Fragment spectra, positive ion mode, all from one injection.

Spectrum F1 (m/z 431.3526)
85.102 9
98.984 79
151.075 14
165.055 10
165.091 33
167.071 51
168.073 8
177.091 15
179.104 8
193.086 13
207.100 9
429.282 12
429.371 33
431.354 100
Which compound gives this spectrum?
The ion is C28H47O3+. A better scan would help confirm this. Observed at 552 s.

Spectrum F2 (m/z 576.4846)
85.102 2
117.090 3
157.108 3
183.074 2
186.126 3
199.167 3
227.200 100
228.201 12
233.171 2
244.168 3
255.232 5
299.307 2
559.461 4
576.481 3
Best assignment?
Best ion formula, uncertain: C32H66NO7+. Another ion of the same compound would help confirm this. Observed at 552 s.
Annotated peaks: 227.200: C14H27O2+ | 255.232: C16H31O2+ | 576.481: C32H66NO7+ (precursor)

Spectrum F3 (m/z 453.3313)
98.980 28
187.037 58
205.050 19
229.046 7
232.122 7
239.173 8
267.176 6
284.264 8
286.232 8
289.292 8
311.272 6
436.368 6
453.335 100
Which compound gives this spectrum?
Best ion formula, uncertain: C23H50O6P+. A better scan would help confirm this. Observed at 552 s.

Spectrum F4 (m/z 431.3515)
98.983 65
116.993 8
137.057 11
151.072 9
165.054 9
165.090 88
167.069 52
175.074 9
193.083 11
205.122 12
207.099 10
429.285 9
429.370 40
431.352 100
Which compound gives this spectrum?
Best ion formula, uncertain: C28H47O3+. A better scan would help confirm this. Observed at 552 s.

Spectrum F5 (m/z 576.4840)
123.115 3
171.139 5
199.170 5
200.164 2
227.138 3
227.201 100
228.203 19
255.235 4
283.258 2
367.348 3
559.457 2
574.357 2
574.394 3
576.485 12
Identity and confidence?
Best ion formula, uncertain: C32H66NO7+. Another ion of the same compound would help confirm this. Observed at 553 s.
Annotated peaks: 199.170: C12H23O2+ | 227.201: C14H27O2+ | 576.485: C32H66NO7+ (precursor)

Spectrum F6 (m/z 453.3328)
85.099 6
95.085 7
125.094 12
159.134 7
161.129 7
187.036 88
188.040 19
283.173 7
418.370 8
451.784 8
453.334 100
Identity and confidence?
Best ion formula, uncertain: C30H45O3+. A better scan would help confirm this. Much of the strong signal is not assigned to this ion. Observed at 553 s.

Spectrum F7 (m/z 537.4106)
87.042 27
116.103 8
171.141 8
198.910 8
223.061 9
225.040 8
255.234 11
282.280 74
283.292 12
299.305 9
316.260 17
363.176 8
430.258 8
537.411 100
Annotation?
Best ion formula, uncertain: C30H58NaO6+. Another ion of the same compound would help confirm this. Observed at 556 s.

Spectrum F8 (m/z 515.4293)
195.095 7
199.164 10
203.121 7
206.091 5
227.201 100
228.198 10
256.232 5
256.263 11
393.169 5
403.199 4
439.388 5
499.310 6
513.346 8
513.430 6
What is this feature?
Best ion formula, uncertain: C30H59O6+. Observed at 557 s.
Chance of each structure for C30H58O6 [M+H]+: 2-[2-(2-dodecanoyloxyethoxy)ethoxy]ethyl dodecanoate, CCCCCCCCCCCC(=O)OCCOCCOCCOC(=O)CCCCCCCCCCC (14%) | something else (86%)
Annotated peaks: 227.201: C14H27O2+

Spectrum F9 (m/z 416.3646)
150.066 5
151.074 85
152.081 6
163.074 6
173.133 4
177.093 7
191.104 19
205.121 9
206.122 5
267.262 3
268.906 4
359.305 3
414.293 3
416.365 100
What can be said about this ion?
Tentative formulas, best first: C26H46N3O+ (score 0.11, explains 68%). By mass alone: 152.081 C7H10N3O+. Observed at 563 s.

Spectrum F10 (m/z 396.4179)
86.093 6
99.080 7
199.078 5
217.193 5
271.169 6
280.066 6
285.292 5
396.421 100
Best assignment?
Best ion formula, uncertain: C26H54NO+. A better scan would help confirm this. Observed at 564 s.

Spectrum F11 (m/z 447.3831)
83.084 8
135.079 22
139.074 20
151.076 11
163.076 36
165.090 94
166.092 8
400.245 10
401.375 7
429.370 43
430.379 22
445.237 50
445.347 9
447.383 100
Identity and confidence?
Ion C29H51O3+, likely [M+H]+ of C29H50O3; structure open. A better scan would help confirm this. Observed at 569 s.
Chance of each structure for C29H50O3 [M+H]+: Tocopherylquinone, CC1=C(C)C(=O)C(CCC(C)(O)CCCC(C)CCCC(C)CCCC(C)C)=C(C)C1=O (22%) | Cc1c(O)c(C)c2c(c1CO)OC(C)(CCCC(C)CCCC(C)CCCC(C)C)CC2 (14%) | Cc1c(C)c2c(c(C)c1O)CCC(C)(CCCC(C)CC(O)CC(C)CCCC(C)C)O2 (13%) | Cc1c(C)c2c(c(C)c1O)CCC(C)(CCCC(C)CCCC(C)CCC(O)C(C)C)O2 (7%) | Cc1c(C)c2c(c(C)c1O)CCC(C)(CCCC(C)CCCC(C)CCCC(C)(C)O)O2 (5%) | something else (39%)
Annotated peaks: 163.076: C10H11O2+ | 165.090: C10H13O2+ | 401.375: C28H49O+ loss of CH2O2 | 429.370: C29H49O2+ loss of H2O | 430.379: C29H50O2+• | 447.383: C29H51O3+ (precursor)

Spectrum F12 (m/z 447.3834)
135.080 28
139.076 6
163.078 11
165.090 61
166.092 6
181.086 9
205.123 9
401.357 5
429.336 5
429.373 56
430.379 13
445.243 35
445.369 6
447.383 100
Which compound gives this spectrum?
Ion C29H51O3+, likely [M+H]+ of C29H50O3; structure open. Observed at 571 s.
Chance of each structure for C29H50O3 [M+H]+: Tocopherylquinone, CC1=C(C)C(=O)C(CCC(C)(O)CCCC(C)CCCC(C)CCCC(C)C)=C(C)C1=O (28%) | CC1=C(C)C2(O)OC(C)(CCCC(C)CCCC(C)CCCC(C)C)CCC2=C(C)C1=O (12%) | CC1=C(C)C2=C(CCC(C)(CCCC(C)CCCC(C)CCCC(C)C)O2)C(C)(O)C1=O (11%) | Cc1c(O)c(C)c2c(c1CO)OC(C)(CCCC(C)CCCC(C)CCCC(C)C)CC2 (11%) | CC1=C(C)C(=O)C2(CCC(C)CCCC(C)CCCC(C)CCCC(C)C)OC2(C)C1=O (11%) | something else (27%)
Annotated peaks: 135.080: C9H11O+ | 139.076: C8H11O2+ | 165.090: C10H13O2+ | 181.086: C10H13O3+ | 205.123: C13H17O2+ | 429.373: C29H49O2+ loss of H2O | 447.383: C29H51O3+ (precursor)

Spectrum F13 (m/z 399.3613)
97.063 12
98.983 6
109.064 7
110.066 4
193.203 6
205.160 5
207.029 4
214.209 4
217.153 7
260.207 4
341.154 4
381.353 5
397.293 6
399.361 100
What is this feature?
The ion is C28H47O+. A better scan would help confirm this. Observed at 575 s.

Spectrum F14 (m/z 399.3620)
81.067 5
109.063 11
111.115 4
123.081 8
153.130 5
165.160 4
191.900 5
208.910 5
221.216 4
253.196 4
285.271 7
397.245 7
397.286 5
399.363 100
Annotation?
Best ion formula, uncertain: C28H47O+. Observed at 577 s.

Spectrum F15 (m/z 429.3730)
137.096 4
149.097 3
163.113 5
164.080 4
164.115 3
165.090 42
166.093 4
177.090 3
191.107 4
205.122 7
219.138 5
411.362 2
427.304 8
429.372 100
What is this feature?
Ion C29H49O2+, likely [M+H]+ of C29H48O2; structure open. Observed at 579 s.
Chance of each structure for C29H48O2 [M+H]+: Cc1c(C)c2c(c(C)c1O)C=CC(C)(CCCC(C)CCCC(C)CCCC(C)C)O2 (30%) | Cc1c(C)c2c(c(C)c1O)CCC(C)(CCCC(C)CCCC(C)CCC1CC1C)O2 (3%) | something else (67%)
Annotated peaks: 137.096: C9H13O+ | 149.097: C10H13O+ | 165.090: C10H13O2+ | 177.090: C11H13O2+ | 191.107: C12H15O2+ | 205.122: C13H17O2+ | 219.138: C14H19O2+ | 411.362: C29H47O+ loss of H2O | 429.372: C29H49O2+ (precursor)

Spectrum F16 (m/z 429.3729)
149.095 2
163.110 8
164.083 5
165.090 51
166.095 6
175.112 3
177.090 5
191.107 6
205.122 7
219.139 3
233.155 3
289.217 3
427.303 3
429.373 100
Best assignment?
Ion C29H49O2+, likely [M+H]+ of C29H48O2; structure open. Observed at 580 s.
Chance of each structure for C29H48O2 [M+H]+: C=C(C)CCCC(C)CCCC(C)CCCC1(C)CCc2c(C)c(O)c(C)c(C)c2O1 (30%) | C=C(C)C(CCC(C)CCCC(C)C)CCC1(C)CCc2c(C)c(O)c(C)c(C)c2O1 (3%) | something else (67%)
Annotated peaks: 149.095: C10H13O+ | 163.110: C11H15O+ | 165.090: C10H13O2+ | 175.112: C12H15O+ | 177.090: C11H13O2+ | 191.107: C12H15O2+ | 205.122: C13H17O2+ | 289.217: C19H29O2+ | 429.373: C29H49O2+ (precursor)

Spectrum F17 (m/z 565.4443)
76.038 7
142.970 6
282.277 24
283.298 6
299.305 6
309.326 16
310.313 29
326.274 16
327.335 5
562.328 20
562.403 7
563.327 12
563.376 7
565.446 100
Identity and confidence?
Best ion formula, uncertain: C32H62NaO6+. Another ion of the same compound would help confirm this. Observed at 583 s.

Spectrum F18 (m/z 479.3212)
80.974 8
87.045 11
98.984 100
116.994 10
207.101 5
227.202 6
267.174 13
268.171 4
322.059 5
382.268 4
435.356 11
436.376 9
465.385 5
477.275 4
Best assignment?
Best ion formula, uncertain: C28H47O4S+. A better scan would help confirm this. Much of the strong signal is not assigned to this ion. Observed at 584 s.

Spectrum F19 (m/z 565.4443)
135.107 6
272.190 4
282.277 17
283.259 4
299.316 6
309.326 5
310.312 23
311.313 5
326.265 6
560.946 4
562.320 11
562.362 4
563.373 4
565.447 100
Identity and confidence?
Best ion formula, uncertain: C32H62NaO6+. Another ion of the same compound would help confirm this. Observed at 585 s.

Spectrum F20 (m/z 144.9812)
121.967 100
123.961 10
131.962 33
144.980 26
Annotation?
Likely inorganic or metal-containing ion. Observed at 586 s.

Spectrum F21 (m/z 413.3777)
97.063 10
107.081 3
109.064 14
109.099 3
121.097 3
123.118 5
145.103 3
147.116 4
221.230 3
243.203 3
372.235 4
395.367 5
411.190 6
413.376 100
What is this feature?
The ion is C29H49O+. Observed at 591 s.

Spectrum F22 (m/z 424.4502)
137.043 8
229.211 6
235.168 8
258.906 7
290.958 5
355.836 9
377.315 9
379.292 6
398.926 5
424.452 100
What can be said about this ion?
Best ion formula, uncertain: C28H58NO+. A better scan would help confirm this. Observed at 596 s.

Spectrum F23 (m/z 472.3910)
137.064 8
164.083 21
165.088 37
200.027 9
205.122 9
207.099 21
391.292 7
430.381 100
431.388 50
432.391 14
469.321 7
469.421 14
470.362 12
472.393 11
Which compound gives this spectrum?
Losses from the precursor: C2H2O to 430.381. Observed at 598 s.

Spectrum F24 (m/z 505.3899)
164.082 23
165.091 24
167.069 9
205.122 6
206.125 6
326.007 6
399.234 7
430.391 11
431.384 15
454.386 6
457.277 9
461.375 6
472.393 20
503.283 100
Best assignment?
Best ion formula, uncertain: C31H53O5+. Much of the strong signal is not assigned to this ion. Observed at 600 s.

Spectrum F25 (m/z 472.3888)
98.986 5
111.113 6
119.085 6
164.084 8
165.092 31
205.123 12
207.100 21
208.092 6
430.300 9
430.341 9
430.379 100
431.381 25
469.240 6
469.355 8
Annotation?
Losses from the precursor: C2H2O to 430.379. By mass alone: 119.085 C9H11+. Observed at 601 s.

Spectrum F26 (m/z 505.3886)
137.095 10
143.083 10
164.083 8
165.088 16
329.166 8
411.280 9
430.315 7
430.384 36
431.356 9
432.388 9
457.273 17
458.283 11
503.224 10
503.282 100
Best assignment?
Best ion formula, uncertain: C31H53O5+. Much of the strong signal is not assigned to this ion. Observed at 601 s.

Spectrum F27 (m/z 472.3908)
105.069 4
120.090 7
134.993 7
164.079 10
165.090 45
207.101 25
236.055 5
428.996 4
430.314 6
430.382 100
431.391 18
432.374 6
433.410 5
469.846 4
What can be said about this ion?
Tentative formulas, best first: C27H55NO3P+ (score 0.13, explains 43%). Observed at 602 s.

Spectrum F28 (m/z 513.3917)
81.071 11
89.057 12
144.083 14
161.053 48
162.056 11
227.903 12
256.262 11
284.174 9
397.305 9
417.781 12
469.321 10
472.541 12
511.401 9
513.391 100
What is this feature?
Best ion formula, uncertain: C33H53O4+. A better scan would help confirm this. Much of the strong signal is not assigned to this ion. Observed at 603 s.

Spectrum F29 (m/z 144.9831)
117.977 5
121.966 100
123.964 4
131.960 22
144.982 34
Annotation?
Best ion formula, uncertain: C5H2N2NaS+. A better scan would help confirm this. Much of the strong signal is not assigned to this ion. Observed at 605 s.

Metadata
Sample origin: Homo sapiens
Mass spectrometer: maXis
Study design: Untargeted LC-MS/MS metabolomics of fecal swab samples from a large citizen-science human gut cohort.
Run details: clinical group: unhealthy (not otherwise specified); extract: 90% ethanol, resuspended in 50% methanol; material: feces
Project: AmericanGut3K dataset
Repository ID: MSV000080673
